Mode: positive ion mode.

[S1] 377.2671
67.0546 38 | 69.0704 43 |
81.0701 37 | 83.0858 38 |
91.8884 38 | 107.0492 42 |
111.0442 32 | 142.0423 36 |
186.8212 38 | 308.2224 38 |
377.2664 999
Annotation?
Tentative composition C21H38NaO4+. A better scan would help confirm this. RT = 283 s

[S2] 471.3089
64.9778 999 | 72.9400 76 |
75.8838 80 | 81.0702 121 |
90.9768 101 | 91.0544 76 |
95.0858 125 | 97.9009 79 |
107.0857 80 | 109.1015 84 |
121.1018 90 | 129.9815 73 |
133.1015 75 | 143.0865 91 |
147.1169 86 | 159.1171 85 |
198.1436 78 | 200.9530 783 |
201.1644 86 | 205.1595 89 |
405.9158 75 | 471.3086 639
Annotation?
The ion is C27H44NaO5+. This ion alone may not settle the call. Some main peaks are unassigned, so the spectrum may be mixed. RT = 285 s

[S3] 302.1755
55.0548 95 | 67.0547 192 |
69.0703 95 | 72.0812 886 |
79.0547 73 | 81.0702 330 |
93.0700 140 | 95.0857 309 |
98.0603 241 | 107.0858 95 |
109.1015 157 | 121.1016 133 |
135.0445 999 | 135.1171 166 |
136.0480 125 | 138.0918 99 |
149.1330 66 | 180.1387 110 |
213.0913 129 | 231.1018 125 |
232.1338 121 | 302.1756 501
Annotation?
Fragments: 135.0445 C8H7O2+, 98.0603 C5H8NO+, 95.0857 C7H11+, 81.0702 C6H9+, 72.0812 C4H10N+, 67.0547 C5H7+. Tentatively Piperamide-C7:1, O=C(CCCCC=Cc1ccc2c(c1)OCO2)N1CCCC1 (C18H23NO3, [M+H]+). Likely class: Benzodioxoles. RT = 285 s.
Chance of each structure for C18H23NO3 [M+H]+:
Piperamide-C7:1, O=C(CCCCC=Cc1ccc2c(c1)OCO2)N1CCCC1 70%
other 30%

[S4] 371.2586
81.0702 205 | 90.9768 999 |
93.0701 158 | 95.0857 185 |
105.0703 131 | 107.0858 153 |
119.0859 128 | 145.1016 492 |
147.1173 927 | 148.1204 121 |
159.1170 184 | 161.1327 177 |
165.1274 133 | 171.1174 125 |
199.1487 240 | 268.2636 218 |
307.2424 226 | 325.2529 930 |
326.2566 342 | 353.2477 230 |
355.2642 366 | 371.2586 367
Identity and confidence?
Neutral losses: H2O to 353.2477, CH2O2 to 325.2529, CH2O2 + H2O to 307.2424. Fragment formulas: 325.2529 C23H33O+, 147.1173 C11H15+. The ion is C24H35O3+. Likely class: Steroids and steroid derivatives. RT = 287 s.
Chance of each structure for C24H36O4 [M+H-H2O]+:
3,12-Diketocholanic acid, CC(CCC(=O)O)C1CCC2C3CCC4CC(=O)CCC4(C)C3CC(=O)C12C 42%
other 58%

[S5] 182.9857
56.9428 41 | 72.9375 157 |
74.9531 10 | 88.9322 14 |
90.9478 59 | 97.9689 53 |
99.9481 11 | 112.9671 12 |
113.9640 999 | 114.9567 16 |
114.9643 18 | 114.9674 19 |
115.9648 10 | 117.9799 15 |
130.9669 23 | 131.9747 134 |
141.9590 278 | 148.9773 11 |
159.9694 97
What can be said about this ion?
Reads as inorganic or metal-containing ion. RT = 289 s

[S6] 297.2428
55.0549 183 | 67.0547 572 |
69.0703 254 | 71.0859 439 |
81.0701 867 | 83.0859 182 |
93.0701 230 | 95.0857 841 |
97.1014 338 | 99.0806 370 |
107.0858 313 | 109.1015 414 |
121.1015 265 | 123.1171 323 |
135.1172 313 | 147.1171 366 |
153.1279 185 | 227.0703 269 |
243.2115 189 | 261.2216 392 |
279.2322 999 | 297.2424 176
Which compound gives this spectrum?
Neutral losses: H2O to 279.2322, 2 H2O to 261.2216, 3 H2O to 243.2115. Fragments: 279.2322 C18H31O2+, 109.1015 C8H13+, 95.0857 C7H11+, 81.0701 C6H9+, 71.0859 C5H11+, 67.0547 C5H7+. Tentatively the lipid FA 18:1;O2 (C18H34O4, [M+H-H2O]+). RT = 289 s

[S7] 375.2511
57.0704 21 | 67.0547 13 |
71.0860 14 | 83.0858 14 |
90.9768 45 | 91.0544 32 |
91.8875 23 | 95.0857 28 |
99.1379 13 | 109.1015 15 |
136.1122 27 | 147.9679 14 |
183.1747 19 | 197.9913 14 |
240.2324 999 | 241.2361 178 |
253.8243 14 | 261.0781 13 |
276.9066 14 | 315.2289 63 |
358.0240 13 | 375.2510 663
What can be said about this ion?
Tentative composition C21H36NaO4+. Some main peaks are unassigned, so the spectrum may be mixed. RT = 290 s

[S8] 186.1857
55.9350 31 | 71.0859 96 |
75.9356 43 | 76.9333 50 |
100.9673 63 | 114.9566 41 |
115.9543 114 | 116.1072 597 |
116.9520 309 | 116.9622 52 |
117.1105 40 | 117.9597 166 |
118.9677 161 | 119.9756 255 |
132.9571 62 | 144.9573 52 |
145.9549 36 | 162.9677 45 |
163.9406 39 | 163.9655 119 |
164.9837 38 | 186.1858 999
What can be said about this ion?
Fragments: 116.1072 C6H14NO+, 71.0859 C5H11+. C11H24NO+; most likely C11H23NO as [M+H]+. No structure assigned. RT = 291 s

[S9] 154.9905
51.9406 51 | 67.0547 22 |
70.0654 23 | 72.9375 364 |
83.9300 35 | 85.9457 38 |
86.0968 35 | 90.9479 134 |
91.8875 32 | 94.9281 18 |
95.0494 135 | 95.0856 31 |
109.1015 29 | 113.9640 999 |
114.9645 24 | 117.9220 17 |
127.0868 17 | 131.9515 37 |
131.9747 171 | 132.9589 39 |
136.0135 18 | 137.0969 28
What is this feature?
Reads as inorganic or metal-containing ion. RT = 293 s

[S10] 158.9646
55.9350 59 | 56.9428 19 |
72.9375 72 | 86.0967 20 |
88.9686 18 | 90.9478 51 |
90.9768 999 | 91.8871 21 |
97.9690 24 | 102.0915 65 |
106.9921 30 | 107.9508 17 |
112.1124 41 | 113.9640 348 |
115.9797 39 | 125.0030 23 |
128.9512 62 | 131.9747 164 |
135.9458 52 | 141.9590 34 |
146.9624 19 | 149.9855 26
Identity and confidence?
Reads as inorganic or metal-containing ion. RT = 293 s

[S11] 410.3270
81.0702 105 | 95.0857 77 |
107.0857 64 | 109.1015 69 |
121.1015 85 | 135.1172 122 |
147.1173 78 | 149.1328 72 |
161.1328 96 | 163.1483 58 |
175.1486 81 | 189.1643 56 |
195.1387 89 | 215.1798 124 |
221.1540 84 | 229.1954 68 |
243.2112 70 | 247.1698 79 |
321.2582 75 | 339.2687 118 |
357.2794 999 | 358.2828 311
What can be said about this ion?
Main product ions: 357.2794 C24H37O2+, 215.1798 C16H23+. [M+NH4]+ of C24H40O4; probably ChenoDeoxyCholic acid, CC(CCC(=O)O)C1CCC2C3C(O)CC4CC(O)CCC4(C)C3CCC12C or a near isomer. Likely class: Steroids and steroid derivatives. RT = 294 s.
Chance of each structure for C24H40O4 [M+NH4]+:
Deoxycholic acid, CC(CCC(=O)O)C1CCC2C3CCC4CC(O)CCC4(C)C3CC(O)C12C 20%
Hyodeoxycholic acid, CC(CCC(=O)O)C1CCC2C3CC(O)C4CC(O)CCC4(C)C3CCC12C 15%
ChenoDeoxyCholic acid, CC(CCC(=O)O)C1CCC2C3C(O)CC4CC(O)CCC4(C)C3CCC12C 11%
CC(CCC(=O)O)C1CCC2C3CCC4CC(O)CCC4(C)C3C(O)CC12C 7%
1beta,3alpha-Dihydroxy-5beta-cholan-24-oic Acid, CC(CCC(=O)O)C1CCC2C3CCC4CC(O)CC(O)C4(C)C3CCC12C 4%
other 43%

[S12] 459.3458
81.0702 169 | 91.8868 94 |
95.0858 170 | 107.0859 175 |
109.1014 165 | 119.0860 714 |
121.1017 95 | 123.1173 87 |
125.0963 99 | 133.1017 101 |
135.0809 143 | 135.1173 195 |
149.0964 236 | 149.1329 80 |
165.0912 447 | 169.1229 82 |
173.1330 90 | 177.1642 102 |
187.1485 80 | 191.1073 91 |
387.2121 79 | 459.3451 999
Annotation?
Small ions: 149.0964 C10H13O+, 135.1173 C10H15+, 119.0860 C9H11+. No confident formula. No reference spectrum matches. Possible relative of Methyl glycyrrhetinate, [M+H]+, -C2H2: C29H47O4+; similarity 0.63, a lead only. RT = 294 s

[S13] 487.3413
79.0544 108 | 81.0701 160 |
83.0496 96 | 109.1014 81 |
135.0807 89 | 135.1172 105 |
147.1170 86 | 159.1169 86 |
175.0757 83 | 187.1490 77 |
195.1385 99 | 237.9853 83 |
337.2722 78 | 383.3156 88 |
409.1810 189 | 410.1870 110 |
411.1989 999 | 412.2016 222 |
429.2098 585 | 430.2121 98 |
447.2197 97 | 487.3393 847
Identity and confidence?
Small ions: 135.1172 C10H15+, 81.0701 C6H9+, 79.0544 C6H7+. No confident formula. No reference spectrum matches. RT = 294 s

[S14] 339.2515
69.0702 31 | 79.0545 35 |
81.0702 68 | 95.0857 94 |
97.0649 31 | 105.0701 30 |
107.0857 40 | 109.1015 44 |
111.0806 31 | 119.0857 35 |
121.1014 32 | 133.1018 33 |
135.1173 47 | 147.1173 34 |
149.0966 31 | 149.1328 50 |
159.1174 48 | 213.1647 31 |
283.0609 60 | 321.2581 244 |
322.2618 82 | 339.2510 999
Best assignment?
C18H36NaO4+; most likely C18H36O4 as [M+Na]+. No structure assigned. Likely class: Fatty Acyls. This ion alone may not settle the call. RT = 294 s

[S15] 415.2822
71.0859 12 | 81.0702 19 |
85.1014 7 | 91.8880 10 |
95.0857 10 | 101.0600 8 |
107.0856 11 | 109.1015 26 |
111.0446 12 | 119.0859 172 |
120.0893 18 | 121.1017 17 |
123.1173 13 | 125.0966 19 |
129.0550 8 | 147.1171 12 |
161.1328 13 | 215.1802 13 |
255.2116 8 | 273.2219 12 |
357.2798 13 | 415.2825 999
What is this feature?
Assigned ions: 119.0859 C9H11+, 109.1015 C8H13+. Tentatively Deoxycholic acid, CC(CCC(=O)O)C1CCC2C3CCC4CC(O)CCC4(C)C3CC(O)C12C (C24H40O4, [M+Na]+). RT = 295 s.
Chance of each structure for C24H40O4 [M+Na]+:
Deoxycholic acid, CC(CCC(=O)O)C1CCC2C3CCC4CC(O)CCC4(C)C3CC(O)C12C 62%
other 38%

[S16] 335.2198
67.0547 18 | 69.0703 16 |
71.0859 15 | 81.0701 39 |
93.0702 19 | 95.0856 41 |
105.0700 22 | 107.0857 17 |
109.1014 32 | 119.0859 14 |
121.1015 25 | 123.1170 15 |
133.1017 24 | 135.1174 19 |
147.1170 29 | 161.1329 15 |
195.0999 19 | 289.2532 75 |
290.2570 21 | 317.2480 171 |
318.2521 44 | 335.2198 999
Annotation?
Main product ions: 147.1170 C11H15+, 133.1017 C10H13+, 121.1015 C9H13+, 109.1014 C8H13+, 95.0856 C7H11+, 81.0701 C6H9+. C18H32NaO4+; most likely C18H32O4 as [M+Na]+. No structure assigned. RT = 295 s

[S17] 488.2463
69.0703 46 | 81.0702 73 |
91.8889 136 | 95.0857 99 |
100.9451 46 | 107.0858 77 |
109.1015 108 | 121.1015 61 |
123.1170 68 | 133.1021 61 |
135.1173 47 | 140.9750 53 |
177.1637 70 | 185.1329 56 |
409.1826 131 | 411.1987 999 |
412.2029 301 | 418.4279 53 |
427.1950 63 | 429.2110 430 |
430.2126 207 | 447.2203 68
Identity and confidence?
Small ions: 109.1015 C8H13+, 107.0858 C8H11+, 95.0857 C7H11+. No confident formula. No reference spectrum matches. RT = 296 s

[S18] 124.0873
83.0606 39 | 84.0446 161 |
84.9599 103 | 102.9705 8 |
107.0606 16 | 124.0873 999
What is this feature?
Tentative composition C6H10N3+. RT = 298 s

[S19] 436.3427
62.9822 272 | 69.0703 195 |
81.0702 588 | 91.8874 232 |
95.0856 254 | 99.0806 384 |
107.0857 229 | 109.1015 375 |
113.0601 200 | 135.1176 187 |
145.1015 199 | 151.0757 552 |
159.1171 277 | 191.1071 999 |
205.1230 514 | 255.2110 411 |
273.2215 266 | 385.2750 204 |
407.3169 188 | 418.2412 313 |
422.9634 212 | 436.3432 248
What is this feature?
Assigned ions: 191.1071 C12H15O2+, 81.0702 C6H9+. C26H46NO4+; most likely C26H42O4 as [M+NH4]+. No structure assigned. RT = 299 s.
Chance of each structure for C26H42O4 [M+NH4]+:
Maxacalcitol, C=C1C(=CC=C2CCCC3(C)C2CCC3C(C)OCCC(C)(C)O)CC(O)CC1O 20%
CCCCCCOC(=O)OC1CCC2C3CCC4=CC(O)CCC4(C)C3CCC12C 5%
CC12CCC3C(CCC4C(C)(C(=O)OCCCCCCO)CCCC34C)(CC1=O)C2 3%
other 72%

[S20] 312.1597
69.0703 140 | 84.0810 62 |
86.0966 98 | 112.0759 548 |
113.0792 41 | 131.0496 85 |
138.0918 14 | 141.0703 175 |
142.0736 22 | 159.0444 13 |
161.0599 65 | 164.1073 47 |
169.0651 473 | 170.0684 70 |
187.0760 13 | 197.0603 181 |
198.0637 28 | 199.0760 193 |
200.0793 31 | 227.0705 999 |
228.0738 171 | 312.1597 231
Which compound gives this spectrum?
[M+H]+ of C19H21NO3, probably Piperettine, O=C(C=CC=CC=Cc1ccc2c(c1)OCO2)N1CCCCC1. Likely class: Benzodioxoles. RT = 299 s.
Chance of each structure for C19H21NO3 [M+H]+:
Piperettine, O=C(C=CC=CC=Cc1ccc2c(c1)OCO2)N1CCCCC1 72%
other 28%

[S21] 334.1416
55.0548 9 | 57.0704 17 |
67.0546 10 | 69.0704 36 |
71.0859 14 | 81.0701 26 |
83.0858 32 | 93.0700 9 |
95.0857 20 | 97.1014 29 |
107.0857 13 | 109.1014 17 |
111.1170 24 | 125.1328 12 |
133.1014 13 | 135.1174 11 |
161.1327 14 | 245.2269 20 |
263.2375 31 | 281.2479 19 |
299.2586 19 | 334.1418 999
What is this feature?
Small ions: 97.1014 C7H13+, 83.0858 C6H11+, 69.0704 C5H9+. No confident formula. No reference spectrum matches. RT = 300 s

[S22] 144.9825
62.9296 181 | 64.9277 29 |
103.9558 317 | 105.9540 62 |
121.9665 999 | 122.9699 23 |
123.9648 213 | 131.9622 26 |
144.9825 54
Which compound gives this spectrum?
Reads as inorganic or metal-containing ion. RT = 300 s

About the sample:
Sample origin: Homo sapiens
Instrument: Q Exactive
Study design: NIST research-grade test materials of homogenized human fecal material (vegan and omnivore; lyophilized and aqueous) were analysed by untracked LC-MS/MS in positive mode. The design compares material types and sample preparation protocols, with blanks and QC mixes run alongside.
Treatment: vegan diet
Method: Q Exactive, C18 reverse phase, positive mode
Material: feces
Extract: methanol-water (1:1)
Material form: aqueous
Title: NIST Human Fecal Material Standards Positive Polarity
